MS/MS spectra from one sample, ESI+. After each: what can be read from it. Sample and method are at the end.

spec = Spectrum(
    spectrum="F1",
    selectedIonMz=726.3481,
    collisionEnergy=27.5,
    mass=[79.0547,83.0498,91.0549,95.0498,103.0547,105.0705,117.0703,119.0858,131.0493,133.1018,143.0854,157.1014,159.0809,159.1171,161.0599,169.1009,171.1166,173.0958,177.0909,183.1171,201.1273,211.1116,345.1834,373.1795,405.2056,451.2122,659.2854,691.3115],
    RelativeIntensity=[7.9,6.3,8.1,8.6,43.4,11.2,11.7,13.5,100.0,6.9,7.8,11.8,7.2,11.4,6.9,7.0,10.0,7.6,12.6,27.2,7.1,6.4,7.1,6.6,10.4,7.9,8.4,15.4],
    ann=["C6H7+","C5H7O+","C7H7+","C6H7O+","C8H7+","C8H9+","C9H9+","C9H11+","C9H7O+","C10H13+","C11H11+","C12H13+","C11H11O+","C12H15+","C10H9O2+","C13H13+","C13H15+","C12H13O+","C11H13O2+","C14H15+","C14H17O+","C15H15O+","","","","C27H31O6+","C38H43O10+ (loss of CH9NO2)","C39H47O11+ (loss of H2O + NH3)"]
)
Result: Likely formula C39H48O12 ([M+NH4]+, ion C39H52NO12+). Likely class: Prenol lipids.
Candidates for C39H48O12 [M+NH4]+, with the chance of each: 30% Taxinine J, C=C1C(OC(=O)C=Cc2ccccc2)CC(OC(C)=O)C2(C)C(OC(C)=O)C(OC(C)=O)C3=C(C)C(OC(C)=O)CC(C(OC(C)=O)C12)C3(C)C; 27% C=C1C(OC(C)=O)CC(OC(C)=O)C2(C)C(OC(C)=O)C(OC(C)=O)C3=C(C)C(OC(=O)C=Cc4ccccc4)CC(C(OC(C)=O)C12)C3(C)C; 43% other

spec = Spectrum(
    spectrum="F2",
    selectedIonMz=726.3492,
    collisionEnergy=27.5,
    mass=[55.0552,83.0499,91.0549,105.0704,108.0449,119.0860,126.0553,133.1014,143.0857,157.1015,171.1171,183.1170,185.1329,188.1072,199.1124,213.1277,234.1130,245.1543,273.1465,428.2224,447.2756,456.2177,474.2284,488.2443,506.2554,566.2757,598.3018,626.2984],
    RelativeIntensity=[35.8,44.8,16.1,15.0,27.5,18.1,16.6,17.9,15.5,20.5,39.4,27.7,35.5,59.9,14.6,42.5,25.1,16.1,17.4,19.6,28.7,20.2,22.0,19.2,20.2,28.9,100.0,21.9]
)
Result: Small ions: 171.1171 C13H15+, 157.1015 C12H13+, 143.0857 C11H11+, 133.1014 C10H13+, 126.0553 C6H8NO2+, 119.0860 C9H11+, 108.0449 C6H6NO+, 105.0704 C8H9+, 91.0549 C7H7+, 83.0499 C5H7O+. Possible markers: 91.0549 (benzyl or tropylium). Tentative formulas, best first: C39H52NO12+ (score 0.46, explains 95%).

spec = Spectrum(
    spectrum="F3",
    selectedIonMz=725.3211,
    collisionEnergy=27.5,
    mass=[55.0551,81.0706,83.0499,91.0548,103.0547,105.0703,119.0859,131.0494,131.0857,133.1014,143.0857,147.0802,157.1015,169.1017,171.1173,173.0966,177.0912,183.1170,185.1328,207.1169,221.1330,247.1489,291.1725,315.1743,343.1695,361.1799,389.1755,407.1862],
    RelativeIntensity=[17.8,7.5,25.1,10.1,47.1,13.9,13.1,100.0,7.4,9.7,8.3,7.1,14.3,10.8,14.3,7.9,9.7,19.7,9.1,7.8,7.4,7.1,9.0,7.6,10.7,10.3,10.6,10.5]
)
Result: Small ions: 171.1173 C13H15+, 169.1017 C13H13+, 157.1015 C12H13+, 143.0857 C11H11+, 133.1014 C10H13+, 131.0857 C10H11+, 119.0859 C9H11+, 105.0703 C8H9+, 103.0547 C8H7+, 91.0548 C7H7+, 83.0499 C5H7O+, 81.0706 C6H9+.

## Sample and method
Study organism: Melia azedarach
Mass spectrometer: Q Exactive
Data set: Reference metabolome of Melia azedarach, several tissues, redundant spectra removed
